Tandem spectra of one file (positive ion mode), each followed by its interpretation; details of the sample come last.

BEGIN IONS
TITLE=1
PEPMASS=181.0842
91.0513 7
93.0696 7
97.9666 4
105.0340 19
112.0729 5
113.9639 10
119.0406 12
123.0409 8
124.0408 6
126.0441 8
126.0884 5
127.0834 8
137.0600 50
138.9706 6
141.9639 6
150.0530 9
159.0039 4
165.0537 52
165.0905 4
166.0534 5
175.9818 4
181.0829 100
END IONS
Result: Best ion formula, uncertain: C8H14NaO3+. Another ion of the same compound would help confirm this. RT = 1.1 min

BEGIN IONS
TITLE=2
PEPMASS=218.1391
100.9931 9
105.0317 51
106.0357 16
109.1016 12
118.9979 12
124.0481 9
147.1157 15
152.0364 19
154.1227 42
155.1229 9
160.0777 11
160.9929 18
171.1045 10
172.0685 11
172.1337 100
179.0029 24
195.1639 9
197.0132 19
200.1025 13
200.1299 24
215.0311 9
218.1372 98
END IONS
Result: Ion formula C10H20NO4+; adduct and structure open. RT = 1.2 min

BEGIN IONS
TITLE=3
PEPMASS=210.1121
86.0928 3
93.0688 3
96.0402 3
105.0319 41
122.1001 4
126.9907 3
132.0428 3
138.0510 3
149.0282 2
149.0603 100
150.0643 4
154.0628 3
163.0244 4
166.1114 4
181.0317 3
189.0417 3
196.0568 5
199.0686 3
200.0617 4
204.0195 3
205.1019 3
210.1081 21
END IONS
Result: Ion formula C11H16NO3+; adduct and structure open. This scan alone may not settle the call. Estimated probability 0.96. RT = 1.3 min.
Fragment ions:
- 149.0603 = C9H9O2+ (loss of C2H7NO)

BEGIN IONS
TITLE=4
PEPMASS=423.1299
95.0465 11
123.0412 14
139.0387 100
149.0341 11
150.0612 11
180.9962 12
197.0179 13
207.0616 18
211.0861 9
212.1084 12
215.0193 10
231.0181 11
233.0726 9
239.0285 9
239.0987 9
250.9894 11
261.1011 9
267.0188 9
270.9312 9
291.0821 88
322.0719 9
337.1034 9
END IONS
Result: [M+H]+ of C20H22O10; a weak lead is Oc1ccc(C2Oc3cc(OC4OCC(O)C(O)C4O)cc(O)c3CC2O)cc1O or something close to it. Some main peaks are unassigned, so the spectrum may be mixed. RT = 1.3 min

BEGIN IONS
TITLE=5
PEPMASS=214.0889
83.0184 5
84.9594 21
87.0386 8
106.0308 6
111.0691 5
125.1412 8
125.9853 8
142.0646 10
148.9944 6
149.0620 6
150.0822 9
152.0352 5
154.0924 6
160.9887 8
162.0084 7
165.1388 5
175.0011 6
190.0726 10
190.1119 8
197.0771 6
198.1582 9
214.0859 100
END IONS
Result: Not annotated. RT = 1.5 min

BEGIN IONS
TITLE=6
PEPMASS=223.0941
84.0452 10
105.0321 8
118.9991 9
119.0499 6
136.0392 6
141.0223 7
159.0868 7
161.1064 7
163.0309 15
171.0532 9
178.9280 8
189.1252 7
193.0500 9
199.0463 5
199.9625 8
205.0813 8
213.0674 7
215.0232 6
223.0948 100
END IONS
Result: Best ion formula, uncertain: C10H16NaO4+. This scan alone may not settle the call. RT = 1.5 min

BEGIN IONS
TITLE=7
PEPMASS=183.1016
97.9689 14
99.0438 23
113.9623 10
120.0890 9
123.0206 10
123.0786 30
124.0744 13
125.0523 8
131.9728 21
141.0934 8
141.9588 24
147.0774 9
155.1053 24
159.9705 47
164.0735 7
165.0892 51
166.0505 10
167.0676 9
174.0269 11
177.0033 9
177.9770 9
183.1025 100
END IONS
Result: Ion formula C10H15O3+; adduct and structure open. This scan alone may not settle the call. RT = 1.5 min

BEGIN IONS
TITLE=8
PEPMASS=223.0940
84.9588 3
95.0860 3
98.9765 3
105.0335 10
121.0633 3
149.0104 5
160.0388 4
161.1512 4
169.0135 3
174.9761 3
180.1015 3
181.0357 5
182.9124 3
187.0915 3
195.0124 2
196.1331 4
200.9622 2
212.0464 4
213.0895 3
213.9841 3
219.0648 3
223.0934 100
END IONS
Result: Best ion formula, uncertain: C10H16NaO4+. This scan alone may not settle the call. RT = 1.5 min

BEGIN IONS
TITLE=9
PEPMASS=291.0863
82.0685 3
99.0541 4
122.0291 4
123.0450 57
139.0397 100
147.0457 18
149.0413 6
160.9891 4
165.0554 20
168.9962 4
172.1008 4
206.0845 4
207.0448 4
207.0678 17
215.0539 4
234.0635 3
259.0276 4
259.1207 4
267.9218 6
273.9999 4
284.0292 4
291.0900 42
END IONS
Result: Tentatively epicatechin, Oc1cc(O)c2c(c1)OC(c1ccc(O)c(O)c1)C(O)C2 (C15H14O6, [M+H]+). This scan alone may not settle the call. Estimated probability 0.54. RT = 1.6 min.
Ranked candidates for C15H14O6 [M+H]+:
- 54% epicatechin, Oc1cc(O)c2c(c1)OC(c1ccc(O)c(O)c1)C(O)C2
- 6% 2-(2,3-dihydroxyphenyl)-3,4-dihydro-2H-chromene-3,5,7-triol, Oc1cc(O)c2c(c1)OC(c1cccc(O)c1O)C(O)C2
- 4% 3`,4,4`,5,7-Pentahydroxyflavan, Oc1cc(O)c2c(c1)OC(c1ccc(O)c(O)c1)CC2O
- 36% other
Fragment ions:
- 139.0397 = C7H7O3+
- 165.0554 = C9H9O3+

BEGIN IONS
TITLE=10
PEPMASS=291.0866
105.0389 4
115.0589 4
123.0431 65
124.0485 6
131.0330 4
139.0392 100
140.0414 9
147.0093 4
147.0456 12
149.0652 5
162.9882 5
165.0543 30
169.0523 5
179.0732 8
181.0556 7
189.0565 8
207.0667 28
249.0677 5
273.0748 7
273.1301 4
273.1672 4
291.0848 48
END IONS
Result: [M+H]+ of C15H14O6; a weak lead is epicatechin, Oc1cc(O)c2c(c1)OC(c1ccc(O)c(O)c1)C(O)C2 or something close to it. This scan alone may not settle the call. Estimated probability 0.52. RT = 1.6 min.
Ranked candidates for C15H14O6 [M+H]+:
- 28% epicatechin, Oc1cc(O)c2c(c1)OC(c1ccc(O)c(O)c1)C(O)C2
- 4% Robinetinidol, Oc1ccc2c(c1)OC(c1cc(O)c(O)c(O)c1)C(O)C2
- 68% other
Fragment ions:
- 123.0431 = C7H7O2+
- 131.0330 = C5H7O4+
- 139.0392 = C7H7O3+
- 165.0543 = C9H9O3+
- 273.0748 = C15H13O5+ (loss of H2O)
- 291.0848 = precursor

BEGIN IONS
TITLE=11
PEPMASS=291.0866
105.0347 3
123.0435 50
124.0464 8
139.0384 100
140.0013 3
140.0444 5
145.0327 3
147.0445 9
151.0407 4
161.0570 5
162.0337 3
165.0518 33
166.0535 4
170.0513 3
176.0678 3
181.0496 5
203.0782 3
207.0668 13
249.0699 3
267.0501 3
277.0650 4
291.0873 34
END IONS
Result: Ion formula C15H15O6+; adduct and structure open. This scan alone may not settle the call. Estimated probability 0.98. RT = 1.6 min.
Ranked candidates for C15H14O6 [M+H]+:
- 32% epicatechin, Oc1cc(O)c2c(c1)OC(c1ccc(O)c(O)c1)C(O)C2
- 12% 2-(2,3-dihydroxyphenyl)-3,4-dihydro-2H-chromene-3,5,7-triol, Oc1cc(O)c2c(c1)OC(c1cccc(O)c1O)C(O)C2
- 4% O=C1C=CC(C2Oc3cc(O)cc(O)c3CC2O)CC1=O
- 52% other
Fragment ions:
- 123.0435 = C7H7O2+
- 139.0384 = C7H7O3+
- 147.0445 = C9H7O2+
- 181.0496 = C9H9O4+
- 291.0873 = precursor

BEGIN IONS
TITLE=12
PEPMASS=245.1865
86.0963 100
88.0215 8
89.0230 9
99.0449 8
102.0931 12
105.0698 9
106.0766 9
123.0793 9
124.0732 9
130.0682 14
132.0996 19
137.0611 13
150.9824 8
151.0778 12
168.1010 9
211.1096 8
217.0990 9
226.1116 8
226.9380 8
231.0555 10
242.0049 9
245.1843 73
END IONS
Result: By mass alone: 89.0230 C3H5O3+, 86.0963 C5H12N+. Often a marker: 86.0963 (leucine or isoleucine immonium); isomers are possible. RT = 1.7 min

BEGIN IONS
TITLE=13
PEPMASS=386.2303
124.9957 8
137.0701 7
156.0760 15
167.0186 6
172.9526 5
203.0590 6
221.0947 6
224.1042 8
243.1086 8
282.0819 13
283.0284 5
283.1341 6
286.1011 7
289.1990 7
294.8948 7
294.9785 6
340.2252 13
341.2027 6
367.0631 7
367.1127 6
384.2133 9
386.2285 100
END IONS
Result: Neutral losses: CH2O2 to 340.2252. By mass alone: 156.0760 C6H10N3O2+. RT = 1.7 min

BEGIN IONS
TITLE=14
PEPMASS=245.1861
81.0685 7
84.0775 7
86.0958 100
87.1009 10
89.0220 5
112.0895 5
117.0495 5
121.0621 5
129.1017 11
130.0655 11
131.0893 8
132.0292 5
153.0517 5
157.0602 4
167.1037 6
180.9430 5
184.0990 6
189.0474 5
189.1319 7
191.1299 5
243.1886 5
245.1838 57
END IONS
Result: Tentative formulas, best first: C12H25N2O3+ (33% of fragment height). Top candidate: [M+H]+ of C12H24N2O3. If C12H25N2O3+: fragment formulas: 130.0655 C9H8N+, 129.1017 C6H13N2O+, 86.0958 C5H12N+. RT = 1.7 min

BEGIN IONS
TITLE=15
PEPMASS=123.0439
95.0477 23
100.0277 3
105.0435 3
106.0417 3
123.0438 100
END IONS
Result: Ion C7H7O2+, likely [M+H]+ of C7H6O2; structure open. RT = 1.7 min

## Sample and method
Species: Homo sapiens
Acquired on: maXis
Sample: material: feces
Dataset: Danone fermentation study
Keywords: fecal, fermentation, fermented foods
